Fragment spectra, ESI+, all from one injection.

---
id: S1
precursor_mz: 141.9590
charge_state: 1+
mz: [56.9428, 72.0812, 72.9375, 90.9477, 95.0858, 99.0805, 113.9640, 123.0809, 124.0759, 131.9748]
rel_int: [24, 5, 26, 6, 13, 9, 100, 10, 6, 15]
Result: Reads as iron adduct ion (FeC3H4NO2+). Retention 110 s.

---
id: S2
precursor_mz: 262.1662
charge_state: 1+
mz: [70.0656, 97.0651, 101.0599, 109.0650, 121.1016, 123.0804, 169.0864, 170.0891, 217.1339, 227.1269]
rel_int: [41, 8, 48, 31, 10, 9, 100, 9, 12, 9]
label: [null, "C6H9O+ (C6H15NO4 lost)", "C5H9O2+ (C7H15NO3 lost)", "C7H9O+ (C5H15NO4 lost)", "C9H13+ (C3H11NO5 lost)", null, "C9H13O3+ (C3H11NO2 lost)", null, null, null]
Result: Best ion formula, uncertain: C12H24NO5+. Retention 111 s.

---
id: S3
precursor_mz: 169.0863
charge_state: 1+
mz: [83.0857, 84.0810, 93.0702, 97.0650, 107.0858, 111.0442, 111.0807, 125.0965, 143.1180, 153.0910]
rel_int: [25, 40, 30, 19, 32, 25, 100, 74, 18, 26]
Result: Losses from the precursor: CO2 to 125.0965, C3H2O3 to 83.0857. By mass alone: 125.0965 C8H13O+, 111.0807 C7H11O+, 111.0442 C6H7O2+, 107.0858 C8H11+, 97.0650 C6H9O+, 93.0702 C7H9+, 83.0857 C6H11+. No confident formula. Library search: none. Retention 112 s.

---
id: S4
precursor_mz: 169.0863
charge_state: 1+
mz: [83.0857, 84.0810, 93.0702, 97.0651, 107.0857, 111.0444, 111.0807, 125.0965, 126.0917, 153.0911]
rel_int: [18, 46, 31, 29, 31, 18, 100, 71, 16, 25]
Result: Losses from the precursor: CO2 to 125.0965, C3H2O3 to 83.0857. By mass alone: 125.0965 C8H13O+, 111.0807 C7H11O+, 111.0444 C6H7O2+, 107.0857 C8H11+, 97.0651 C6H9O+, 93.0702 C7H9+, 83.0857 C6H11+. No confident formula. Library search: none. Retention 112 s.

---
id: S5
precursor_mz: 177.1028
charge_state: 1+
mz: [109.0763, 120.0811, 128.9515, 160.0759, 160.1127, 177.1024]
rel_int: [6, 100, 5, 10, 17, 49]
label: ["C6H9N2+ (C4H4O lost)", "C8H10N+ (C2H3NO lost)", null, "C10H10NO+ (NH3 lost)", null, "C10H13N2O+ precursor"]
Result: Likely formula C10H12N2O ([M+H]+, ion C10H13N2O+). Retention 113 s.

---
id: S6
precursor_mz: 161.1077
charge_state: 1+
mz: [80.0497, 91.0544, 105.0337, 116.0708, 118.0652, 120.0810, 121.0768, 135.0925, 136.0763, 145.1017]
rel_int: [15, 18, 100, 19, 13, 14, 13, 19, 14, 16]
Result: Best ion formula, uncertain: C10H13N2+. A better scan would help confirm this. Some main peaks are unassigned, so the spectrum may be mixed. Retention 113 s.

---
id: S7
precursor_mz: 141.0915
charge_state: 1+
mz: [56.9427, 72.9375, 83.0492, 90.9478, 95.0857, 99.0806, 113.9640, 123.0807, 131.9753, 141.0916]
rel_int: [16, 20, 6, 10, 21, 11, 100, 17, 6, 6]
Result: Likely formula C8H12O2 ([M+H]+, ion C8H13O2+). Some main peaks are unassigned, so the spectrum may be mixed. Retention 115 s.

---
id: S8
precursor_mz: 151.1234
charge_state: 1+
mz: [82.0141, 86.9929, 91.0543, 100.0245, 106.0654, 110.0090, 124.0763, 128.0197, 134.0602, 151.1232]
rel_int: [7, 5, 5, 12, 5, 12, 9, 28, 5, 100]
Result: Best ion formula, uncertain: C9H15N2+. A better scan would help confirm this. Retention 115 s.

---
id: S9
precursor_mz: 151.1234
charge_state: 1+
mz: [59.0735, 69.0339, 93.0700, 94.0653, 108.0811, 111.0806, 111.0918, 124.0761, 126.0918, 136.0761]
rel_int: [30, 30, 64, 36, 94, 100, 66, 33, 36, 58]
label: [null, null, "C7H9+ (C2H6N2 lost)", "C6H8N+ (C3H7N lost)", "C7H10N+ (C2H5N lost)", null, "C6H11N2+ (C3H4 lost)", null, null, null]
Result: Best ion formula, uncertain: C9H15N2+. A better scan would help confirm this. Retention 115 s.

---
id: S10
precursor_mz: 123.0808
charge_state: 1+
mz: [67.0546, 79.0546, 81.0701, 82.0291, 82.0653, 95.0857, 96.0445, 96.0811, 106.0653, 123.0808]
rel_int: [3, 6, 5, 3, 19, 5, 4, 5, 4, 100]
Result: Likely formula C8H10O ([M+H]+, ion C8H11O+). Retention 117 s.

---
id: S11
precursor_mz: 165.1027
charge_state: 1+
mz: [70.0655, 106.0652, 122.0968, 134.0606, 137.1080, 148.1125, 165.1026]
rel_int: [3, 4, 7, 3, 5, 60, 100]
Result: Best ion formula, uncertain: C9H13N2O+. Retention 118 s.

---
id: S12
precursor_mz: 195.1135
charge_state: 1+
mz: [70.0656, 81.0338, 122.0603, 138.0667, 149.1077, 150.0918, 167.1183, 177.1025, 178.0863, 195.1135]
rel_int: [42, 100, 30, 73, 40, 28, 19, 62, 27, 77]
label: ["C4H8N+ (C6H7NO2 lost)", "C5H5O+ (C5H10N2O lost)", "C7H8NO+ (C3H7NO lost)", null, "C9H13N2+ (CH2O2 lost)", "C9H12NO+ (CH3NO lost)", "C9H15N2O+ (CO lost)", "C10H13N2O+ (H2O lost)", "C10H12NO2+ (NH3 lost)", "C10H15N2O2+ precursor"]
Result: Likely formula C10H14N2O2 ([M+H]+, ion C10H15N2O2+). Retention 119 s.

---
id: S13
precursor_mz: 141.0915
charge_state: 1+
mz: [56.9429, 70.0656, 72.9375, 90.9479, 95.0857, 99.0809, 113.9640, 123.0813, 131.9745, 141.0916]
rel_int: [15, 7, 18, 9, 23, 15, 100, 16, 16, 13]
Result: Likely formula C8H12O2 ([M+H]+, ion C8H13O2+). Some main peaks are unassigned, so the spectrum may be mixed. Retention 120 s.

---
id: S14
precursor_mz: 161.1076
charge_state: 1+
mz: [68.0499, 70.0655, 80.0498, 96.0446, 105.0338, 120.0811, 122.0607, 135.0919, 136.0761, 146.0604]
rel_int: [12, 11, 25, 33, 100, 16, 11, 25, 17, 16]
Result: Best ion formula, uncertain: C10H13N2+. Some main peaks are unassigned, so the spectrum may be mixed. Retention 120 s.

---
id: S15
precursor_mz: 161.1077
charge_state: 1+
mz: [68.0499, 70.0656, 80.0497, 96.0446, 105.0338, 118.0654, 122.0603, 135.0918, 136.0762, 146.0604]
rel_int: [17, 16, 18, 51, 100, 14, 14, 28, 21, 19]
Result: Best ion formula, uncertain: C10H13N2+. Some main peaks are unassigned, so the spectrum may be mixed. Retention 121 s.

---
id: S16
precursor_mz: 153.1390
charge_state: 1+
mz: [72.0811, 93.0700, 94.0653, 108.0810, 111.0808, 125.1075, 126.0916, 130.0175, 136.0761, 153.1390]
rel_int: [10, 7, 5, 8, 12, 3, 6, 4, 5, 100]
label: ["C4H10N+ (C5H7N lost)", "C7H9+ (C2H8N2 lost)", "C6H8N+ (C3H9N lost)", "C7H10N+ (C2H7N lost)", null, "C7H13N2+ (C2H4 lost)", null, null, null, "C9H17N2+ precursor"]
Result: Composition C9H17N2+; not identified further. Retention 121 s.

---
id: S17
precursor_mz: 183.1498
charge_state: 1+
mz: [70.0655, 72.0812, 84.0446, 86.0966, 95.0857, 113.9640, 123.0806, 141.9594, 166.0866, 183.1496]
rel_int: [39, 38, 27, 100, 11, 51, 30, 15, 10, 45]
label: ["C4H8N+ (C6H11NO lost)", "C4H10N+ (C6H9NO lost)", "C4H6NO+ (C6H13N lost)", "C5H12N+ (C5H7NO lost)", "C7H11+ (C3H8N2O lost)", null, null, null, null, "C10H19N2O+ precursor"]
Result: Best ion formula, uncertain: C10H19N2O+. Retention 121 s.

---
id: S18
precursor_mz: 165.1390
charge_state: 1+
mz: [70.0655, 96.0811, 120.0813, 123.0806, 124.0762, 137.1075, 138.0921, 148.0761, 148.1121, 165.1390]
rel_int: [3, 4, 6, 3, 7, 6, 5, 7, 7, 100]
label: ["C4H8N+ (C6H9N lost)", "C6H10N+ (C4H7N lost)", "C8H10N+ (C2H7N lost)", null, null, "C8H13N2+ (C2H4 lost)", null, null, "C10H14N+ (NH3 lost)", "C10H17N2+ precursor"]
Result: Best ion formula, uncertain: C10H17N2+. A better scan would help confirm this. Retention 124 s.

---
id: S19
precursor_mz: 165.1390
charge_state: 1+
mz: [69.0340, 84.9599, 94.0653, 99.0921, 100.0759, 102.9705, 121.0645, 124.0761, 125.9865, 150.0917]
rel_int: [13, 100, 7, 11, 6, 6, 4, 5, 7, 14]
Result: Best ion formula, uncertain: C10H17N2+. A better scan would help confirm this. Some main peaks are unassigned, so the spectrum may be mixed. Retention 124 s.

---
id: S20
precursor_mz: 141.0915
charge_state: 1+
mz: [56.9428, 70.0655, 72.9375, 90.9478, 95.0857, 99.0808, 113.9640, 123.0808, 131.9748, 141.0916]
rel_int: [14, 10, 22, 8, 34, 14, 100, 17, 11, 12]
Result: Losses from the precursor: C2H2O to 99.0808, CH2O2 to 95.0857. By mass alone: 99.0808 C6H11O+, 95.0857 C7H11+, 70.0655 C4H8N+. No confident formula. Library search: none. Retention 126 s.

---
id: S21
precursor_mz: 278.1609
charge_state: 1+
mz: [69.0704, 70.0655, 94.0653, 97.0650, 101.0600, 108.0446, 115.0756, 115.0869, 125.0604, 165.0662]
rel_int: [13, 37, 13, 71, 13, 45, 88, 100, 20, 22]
label: ["C5H9+", null, null, "C6H9O+ (C6H15NO5 lost)", "C5H9O2+ (C7H15NO4 lost)", null, "C6H11O2+ (C6H13NO4 lost)", null, "C7H9O2+ (C5H15NO4 lost)", null]
Result: Best ion formula, uncertain: C12H24NO6+. A better scan would help confirm this. Retention 127 s.

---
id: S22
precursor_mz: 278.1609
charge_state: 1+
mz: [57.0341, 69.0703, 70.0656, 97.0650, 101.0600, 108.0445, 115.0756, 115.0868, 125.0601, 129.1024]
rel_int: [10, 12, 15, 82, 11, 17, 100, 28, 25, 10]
label: ["C3H5O+", "C5H9+", null, "C6H9O+ (C6H15NO5 lost)", "C5H9O2+ (C7H15NO4 lost)", null, "C6H11O2+ (C6H13NO4 lost)", null, "C7H9O2+ (C5H15NO4 lost)", null]
Result: Likely formula C12H20O6 ([M+NH4]+, ion C12H24NO6+). A better scan would help confirm this. Retention 128 s.

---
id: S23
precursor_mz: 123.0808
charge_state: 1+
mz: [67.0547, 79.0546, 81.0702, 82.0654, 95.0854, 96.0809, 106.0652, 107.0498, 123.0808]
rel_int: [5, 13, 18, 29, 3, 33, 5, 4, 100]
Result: Likely formula C8H10O ([M+H]+, ion C8H11O+). Retention 128 s.

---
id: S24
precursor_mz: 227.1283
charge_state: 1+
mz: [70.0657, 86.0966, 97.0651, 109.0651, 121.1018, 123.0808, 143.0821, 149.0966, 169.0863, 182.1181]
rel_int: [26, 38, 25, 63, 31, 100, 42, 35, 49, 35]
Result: By mass alone: 169.0863 C9H13O3+, 149.0966 C10H13O+, 121.1018 C9H13+, 109.0651 C7H9O+, 97.0651 C6H9O+, 86.0966 C5H12N+, 70.0657 C4H8N+. Possible markers: 86.0966 (leucine or isoleucine immonium), 70.0657 (proline immonium). No confident formula. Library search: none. Retention 129 s.

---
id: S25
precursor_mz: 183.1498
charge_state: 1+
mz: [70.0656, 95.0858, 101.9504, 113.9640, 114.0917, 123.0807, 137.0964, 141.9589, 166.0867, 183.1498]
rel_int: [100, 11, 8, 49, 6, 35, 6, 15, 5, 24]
label: ["C4H8N+ (C6H11NO lost)", "C7H11+ (C3H8N2O lost)", null, null, "C6H12NO+ (C4H7N lost)", null, "C9H13O+ (CH6N2 lost)", null, null, "C10H19N2O+ precursor"]
Result: Best ion formula, uncertain: C10H19N2O+. Retention 129 s.
Ranked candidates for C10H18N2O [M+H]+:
- piperidin-1-yl(pyrrolidin-2-yl)methanone, O=C(C1CCCN1)N1CCCCC1, p=0.06
- N-cyclopentylpyrrolidine-2-carboxamide, O=C(NC1CCCC1)C1CCCN1, p=0.05
- something else, p=0.89

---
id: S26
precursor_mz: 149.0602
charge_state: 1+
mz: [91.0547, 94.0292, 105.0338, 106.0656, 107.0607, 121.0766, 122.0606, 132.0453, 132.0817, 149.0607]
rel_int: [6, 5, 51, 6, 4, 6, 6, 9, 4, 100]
label: ["C7H7+ (C2H2O2 lost)", null, "C7H5O+ (C2H4O lost)", null, null, null, null, null, null, "C9H9O2+ precursor"]
Result: Likely formula C9H8O2 ([M+H]+, ion C9H9O2+). Retention 129 s.
Ranked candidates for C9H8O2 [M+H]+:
- Cinnamic acid, O=C(O)C=Cc1ccccc1, p=0.08
- Vinyl benzoate, C=COC(=O)c1ccccc1, p=0.04
- something else, p=0.88

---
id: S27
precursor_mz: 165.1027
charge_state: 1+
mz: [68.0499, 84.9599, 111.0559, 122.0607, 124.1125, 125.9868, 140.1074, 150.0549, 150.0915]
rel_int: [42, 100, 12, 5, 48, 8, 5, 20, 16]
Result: Best ion formula, uncertain: C9H13N2O+. A better scan would help confirm this. Some main peaks are unassigned, so the spectrum may be mixed. Retention 130 s.

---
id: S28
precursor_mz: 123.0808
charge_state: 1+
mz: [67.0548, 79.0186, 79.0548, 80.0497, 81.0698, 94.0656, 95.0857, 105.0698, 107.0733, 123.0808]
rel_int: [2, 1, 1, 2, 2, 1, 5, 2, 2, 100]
label: ["C5H7+ (C3H4O lost)", "C5H3O+ (C3H8 lost)", "C6H7+ (C2H4O lost)", null, "C6H9+ (C2H2O lost)", null, "C7H11+ (CO lost)", "C8H9+ (H2O lost)", null, null]
Result: Likely formula C8H10O ([M+H]+, ion C8H11O+). Retention 130 s.
Ranked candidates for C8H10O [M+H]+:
- 2-methylcyclohexa-1,5-diene-1-carbaldehyde, CC1=C(C=O)C=CCC1, p=0.08
- 2-cyclohex-3-en-1-ylideneacetaldehyde, O=CC=C1CC=CCC1, p=0.04
- something else, p=0.88

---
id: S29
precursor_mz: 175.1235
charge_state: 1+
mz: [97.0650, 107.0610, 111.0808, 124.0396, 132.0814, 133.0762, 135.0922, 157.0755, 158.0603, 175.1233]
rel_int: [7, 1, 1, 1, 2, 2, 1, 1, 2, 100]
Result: Composition C11H15N2+; not identified further. A better scan would help confirm this. Retention 131 s.

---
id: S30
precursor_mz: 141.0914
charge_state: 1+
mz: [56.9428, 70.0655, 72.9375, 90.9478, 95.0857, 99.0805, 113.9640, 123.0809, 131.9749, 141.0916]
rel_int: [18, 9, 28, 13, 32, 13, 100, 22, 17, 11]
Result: Likely formula C8H12O2 ([M+H]+, ion C8H13O2+). Some main peaks are unassigned, so the spectrum may be mixed. Retention 132 s.

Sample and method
Species: Homo sapiens
Instrument: Q Exactive
Run details: material: tooth crown (enamel and dentin); method: C18 LC-MS/MS positive mode DDA, Q Exactive; treatment: hydrogen peroxide bleaching
Study: phase 3 300 human teeth samples
